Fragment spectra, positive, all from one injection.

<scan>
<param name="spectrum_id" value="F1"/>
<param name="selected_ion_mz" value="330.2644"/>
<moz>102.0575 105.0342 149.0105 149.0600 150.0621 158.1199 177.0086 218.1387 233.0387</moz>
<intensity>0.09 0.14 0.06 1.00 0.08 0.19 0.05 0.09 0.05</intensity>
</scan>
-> Best ion formula, uncertain: C18H36NO4+. Another ion of the same compound would help confirm this. Retention 6.1 min.

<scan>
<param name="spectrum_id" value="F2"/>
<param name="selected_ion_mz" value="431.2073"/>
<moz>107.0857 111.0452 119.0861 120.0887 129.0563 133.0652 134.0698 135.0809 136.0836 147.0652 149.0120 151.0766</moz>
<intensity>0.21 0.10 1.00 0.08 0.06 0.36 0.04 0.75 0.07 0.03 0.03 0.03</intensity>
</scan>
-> Best ion formula, uncertain: C24H31O7+. Retention 6.3 min.

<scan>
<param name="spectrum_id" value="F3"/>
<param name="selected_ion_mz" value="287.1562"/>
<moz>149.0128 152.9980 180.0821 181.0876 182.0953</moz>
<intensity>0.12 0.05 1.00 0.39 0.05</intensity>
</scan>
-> C20H19N2+; most likely C20H18N2 as [M+H]+. No structure assigned. Retention 7.5 min.

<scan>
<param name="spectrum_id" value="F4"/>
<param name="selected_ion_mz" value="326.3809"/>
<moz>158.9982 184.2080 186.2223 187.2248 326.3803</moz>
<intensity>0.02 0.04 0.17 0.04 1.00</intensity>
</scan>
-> Best ion formula, uncertain: C22H48N+. Retention 8.0 min.

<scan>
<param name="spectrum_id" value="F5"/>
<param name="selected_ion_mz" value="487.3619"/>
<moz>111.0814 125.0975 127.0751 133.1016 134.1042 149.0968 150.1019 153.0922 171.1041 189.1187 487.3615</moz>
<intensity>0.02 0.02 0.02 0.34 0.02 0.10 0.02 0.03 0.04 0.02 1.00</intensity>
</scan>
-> C25H52NaO7+; most likely C25H52O7 as [M+Na]+. No structure assigned. Another ion of the same compound would help confirm this. Retention 8.2 min.

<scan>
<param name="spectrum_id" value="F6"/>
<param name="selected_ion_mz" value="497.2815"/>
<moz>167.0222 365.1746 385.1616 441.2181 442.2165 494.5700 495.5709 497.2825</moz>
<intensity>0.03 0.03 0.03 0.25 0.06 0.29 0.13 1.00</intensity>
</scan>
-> Mass differences fit C4H8 to 441.2181. The ion is C28H43NaO4P+. Another ion of the same compound would help confirm this. Retention 8.3 min.

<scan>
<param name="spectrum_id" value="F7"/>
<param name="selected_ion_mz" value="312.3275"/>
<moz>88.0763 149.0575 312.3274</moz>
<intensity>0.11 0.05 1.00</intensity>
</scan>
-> C20H42NO+; most likely C20H41NO as [M+H]+. No structure assigned. This scan alone may not settle the call. Retention 9.4 min.
Possible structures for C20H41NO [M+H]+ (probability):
- N-hexadecylbutanamide, CCCCCCCCCCCCCCCCNC(=O)CCC (0.14)
- N-hexadecyl-2-methylpropanamide, CCCCCCCCCCCCCCCCNC(=O)C(C)C (0.05)
- 4-hexadecylmorpholine, CCCCCCCCCCCCCCCCN1CCOCC1 (0.04)
- other (0.77)

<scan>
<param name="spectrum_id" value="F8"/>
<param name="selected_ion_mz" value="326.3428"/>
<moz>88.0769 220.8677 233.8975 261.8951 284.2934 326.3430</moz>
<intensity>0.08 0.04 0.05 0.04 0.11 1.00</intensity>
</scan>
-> Best ion formula, uncertain: C21H44NO+. Retention 9.7 min.
Possible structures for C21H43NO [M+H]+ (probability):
- N-propan-2-yloctadecanamide, CCCCCCCCCCCCCCCCCC(=O)NC(C)C (0.24)
- 16-methyl-N-propan-2-ylheptadecanamide, CC(C)CCCCCCCCCCCCCCC(=O)NC(C)C (0.10)
- N-propyloctadecanamide, CCCCCCCCCCCCCCCCCC(=O)NCCC (0.04)
- 16-methyl-N-propylheptadecanamide, CCCNC(=O)CCCCCCCCCCCCCCC(C)C (0.03)
- other (0.59)

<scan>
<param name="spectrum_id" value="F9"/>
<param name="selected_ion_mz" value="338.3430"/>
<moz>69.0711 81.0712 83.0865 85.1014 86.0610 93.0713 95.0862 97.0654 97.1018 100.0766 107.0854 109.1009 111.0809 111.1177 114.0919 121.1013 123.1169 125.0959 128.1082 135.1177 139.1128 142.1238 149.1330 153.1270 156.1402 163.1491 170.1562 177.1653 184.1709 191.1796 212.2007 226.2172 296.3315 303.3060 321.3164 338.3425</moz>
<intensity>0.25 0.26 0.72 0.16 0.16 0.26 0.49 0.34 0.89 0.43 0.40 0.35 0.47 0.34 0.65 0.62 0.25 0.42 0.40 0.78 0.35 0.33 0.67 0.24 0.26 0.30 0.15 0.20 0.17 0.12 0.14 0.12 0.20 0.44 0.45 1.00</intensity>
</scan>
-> Mass differences fit NH3 to 321.3164, H2O + NH3 to 303.3060, C2H2O to 296.3315. Tentatively the lipid FA 22:1 amide (C22H43NO, [M+H]+). Retention 9.7 min.

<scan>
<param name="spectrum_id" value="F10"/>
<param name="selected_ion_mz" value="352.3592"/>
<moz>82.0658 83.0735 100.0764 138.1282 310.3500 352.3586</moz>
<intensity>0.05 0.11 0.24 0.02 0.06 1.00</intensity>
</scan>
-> Mass differences fit C2H2O to 310.3500. Best ion formula, uncertain: C23H46NO+. Retention 9.9 min.

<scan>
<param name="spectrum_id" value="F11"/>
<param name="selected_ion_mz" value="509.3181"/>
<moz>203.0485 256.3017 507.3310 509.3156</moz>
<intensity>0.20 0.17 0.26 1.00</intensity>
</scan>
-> Best ion formula, uncertain: C30H47NaO3P+. Another ion of the same compound would help confirm this. Retention 10.0 min.

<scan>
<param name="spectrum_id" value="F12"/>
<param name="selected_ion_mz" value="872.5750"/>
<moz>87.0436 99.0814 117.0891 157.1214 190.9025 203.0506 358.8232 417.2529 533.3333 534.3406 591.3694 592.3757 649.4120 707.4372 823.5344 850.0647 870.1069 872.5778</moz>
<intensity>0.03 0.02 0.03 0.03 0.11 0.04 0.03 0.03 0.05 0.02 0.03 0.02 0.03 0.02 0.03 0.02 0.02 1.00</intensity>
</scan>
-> By mass alone: 99.0814 C6H11O+, 87.0436 C4H7O2+. Formula: undetermined. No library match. Retention 11.0 min.

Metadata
Source given for the study: food fermentation metagenome
Acquired on: maXis
Preparation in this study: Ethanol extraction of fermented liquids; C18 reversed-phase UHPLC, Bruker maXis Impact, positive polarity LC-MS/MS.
This injection: food ontology: agave sap; method: C18 RP-UHPLC, positive mode, maXis Impact; material: Tequila; extract: ethanol; setting: beverage
Study: GFOP - Food - Plate3 fermentedLQ
